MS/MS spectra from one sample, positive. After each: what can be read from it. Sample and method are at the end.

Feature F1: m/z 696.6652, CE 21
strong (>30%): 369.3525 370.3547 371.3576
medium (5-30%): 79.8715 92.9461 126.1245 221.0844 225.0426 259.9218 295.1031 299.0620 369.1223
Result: Composition C47H86NO2+; not identified further. Some main peaks are unassigned, so the spectrum may be mixed. tR 12.8 min.

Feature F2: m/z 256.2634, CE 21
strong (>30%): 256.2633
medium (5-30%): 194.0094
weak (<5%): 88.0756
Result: Composition C16H34NO+; not identified further. Possibly formed in the source. tR 12.8 min.

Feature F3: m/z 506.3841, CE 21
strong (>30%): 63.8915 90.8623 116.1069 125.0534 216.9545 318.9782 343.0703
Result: Best ion formula, uncertain: C30H52NO5+. Some main peaks are unassigned, so the spectrum may be mixed. tR 12.7 min.

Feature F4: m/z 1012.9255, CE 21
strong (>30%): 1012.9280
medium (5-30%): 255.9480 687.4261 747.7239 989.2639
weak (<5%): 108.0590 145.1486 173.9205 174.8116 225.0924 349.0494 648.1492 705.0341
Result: Best ion formula, uncertain: C65H122NO6+. This scan alone may not settle the call. tR 12.7 min.

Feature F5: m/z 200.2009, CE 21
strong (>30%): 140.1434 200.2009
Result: Ion C12H26NO+, likely [M+H]+ of C12H25NO; structure open. Estimated probability 0.76. tR 12.7 min.
Peaks: 140.1434: C9H18N+ (loss of C3H8O); 200.2009: precursor

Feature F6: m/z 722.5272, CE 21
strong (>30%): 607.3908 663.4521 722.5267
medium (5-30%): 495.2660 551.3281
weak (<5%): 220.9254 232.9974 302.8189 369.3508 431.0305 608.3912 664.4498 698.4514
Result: Ranked ion formulas (unconfirmed): C45H73NO4P+ (score 0.40, explains 70%). tR 12.8 min.

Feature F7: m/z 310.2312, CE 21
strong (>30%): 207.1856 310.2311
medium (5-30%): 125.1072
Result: Best ion formula, uncertain: C17H32N3S+. This scan alone may not settle the call. Estimated probability 0.79. tR 12.7 min.
Candidates for C17H31N3S [M+H]+, with the chance of each: N,N'-dicyclohexylthiomorpholine-4-carboximidamide, C1CCC(N=C(NC2CCCCC2)N2CCSCC2)CC1 (10%); not listed (90%)
Peaks: 125.1072: C7H13N2+; 207.1856: C13H23N2+; 310.2311: precursor

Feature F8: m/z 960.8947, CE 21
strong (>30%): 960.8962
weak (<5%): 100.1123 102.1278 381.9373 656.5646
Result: Best ion formula, uncertain: C61H118NO6+. This scan alone may not settle the call. Estimated probability 0.80. tR 12.7 min.

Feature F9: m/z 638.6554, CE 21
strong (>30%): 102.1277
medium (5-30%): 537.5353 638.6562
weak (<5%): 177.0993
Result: Ranked ion formulas (unconfirmed): C40H84N3O2+ (score 0.14, explains 70%). tR 12.7 min.

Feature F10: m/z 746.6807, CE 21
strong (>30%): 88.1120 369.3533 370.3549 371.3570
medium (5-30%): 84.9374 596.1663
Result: Best ion formula, uncertain: C51H88NO2+. Some main peaks are unassigned, so the spectrum may be mixed. tR 12.8 min.

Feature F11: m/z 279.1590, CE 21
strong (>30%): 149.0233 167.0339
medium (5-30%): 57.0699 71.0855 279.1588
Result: [M+H]+ of C16H22O4; best candidate, uncertain: MEHP, CCCCC(CC)COC(=O)c1ccccc1C(=O)O. Likely class: Benzene and substituted derivatives. Estimated probability 0.67. tR 12.8 min.
Candidates for C16H22O4 [M+H]+, with the chance of each: MEHP, CCCCC(CC)COC(=O)c1ccccc1C(=O)O (67%); Octyl hydrogen phthalate, CCCCCCCCOC(=O)c1ccccc1C(=O)O (4%); not listed (29%)
Peaks: 57.0699: C4H9+; 71.0855: C5H11+; 149.0233: C8H5O3+; 167.0339: C8H7O4+; 279.1588: precursor

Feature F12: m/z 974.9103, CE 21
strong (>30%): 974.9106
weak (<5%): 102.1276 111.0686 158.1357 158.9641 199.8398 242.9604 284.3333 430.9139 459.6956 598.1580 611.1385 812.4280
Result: Best ion formula, uncertain: C62H120NO6+. This scan alone may not settle the call. tR 12.7 min.

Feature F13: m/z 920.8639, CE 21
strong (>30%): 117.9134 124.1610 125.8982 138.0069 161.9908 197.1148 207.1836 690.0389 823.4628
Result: Best ion formula, uncertain: C58H114NO6+. Some main peaks are unassigned, so the spectrum may be mixed. tR 12.6 min.

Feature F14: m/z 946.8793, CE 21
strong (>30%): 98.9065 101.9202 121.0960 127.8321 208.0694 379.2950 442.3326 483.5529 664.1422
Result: Best ion formula, uncertain: C60H116NO6+. Some main peaks are unassigned, so the spectrum may be mixed. tR 12.7 min.

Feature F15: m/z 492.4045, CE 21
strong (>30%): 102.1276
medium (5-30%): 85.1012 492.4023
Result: Best ion formula, uncertain: C30H54NO4+. This scan alone may not settle the call. Estimated probability 0.80. tR 12.7 min.
Peaks: 85.1012: C6H13+; 492.4023: precursor

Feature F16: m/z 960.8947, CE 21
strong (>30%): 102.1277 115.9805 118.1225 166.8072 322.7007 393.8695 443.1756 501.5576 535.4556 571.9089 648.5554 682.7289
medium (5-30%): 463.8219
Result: Best ion formula, uncertain: C61H118NO6+. tR 12.7 min.

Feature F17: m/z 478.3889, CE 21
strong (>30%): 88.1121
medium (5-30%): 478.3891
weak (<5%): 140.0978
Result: Best ion formula, uncertain: C29H52NO4+. Likely class: Steroids and steroid derivatives. Estimated probability 0.62. tR 12.7 min.
Peaks: 88.1121: C5H14N+; 478.3891: precursor

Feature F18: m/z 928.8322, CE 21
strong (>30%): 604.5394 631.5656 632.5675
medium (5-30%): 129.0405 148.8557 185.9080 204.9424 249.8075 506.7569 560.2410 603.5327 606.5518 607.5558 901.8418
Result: Composition C59H110NO6+; not identified further. tR 12.7 min.

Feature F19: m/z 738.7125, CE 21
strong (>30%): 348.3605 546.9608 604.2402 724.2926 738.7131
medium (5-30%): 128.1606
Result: Best ion formula, uncertain: C50H92NO2+. This scan alone may not settle the call. tR 12.8 min.

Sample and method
Species: Homo sapiens; human cytomegalovirus
Acquired on: Thermo Orbitrap Exploris 240
Treatment: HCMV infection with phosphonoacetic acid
Material: cultured primary fibroblast cells
Dose: 100 ug/mL
Method: positive mode, reversed phase C18
Time: 72 hours post infection
Strain: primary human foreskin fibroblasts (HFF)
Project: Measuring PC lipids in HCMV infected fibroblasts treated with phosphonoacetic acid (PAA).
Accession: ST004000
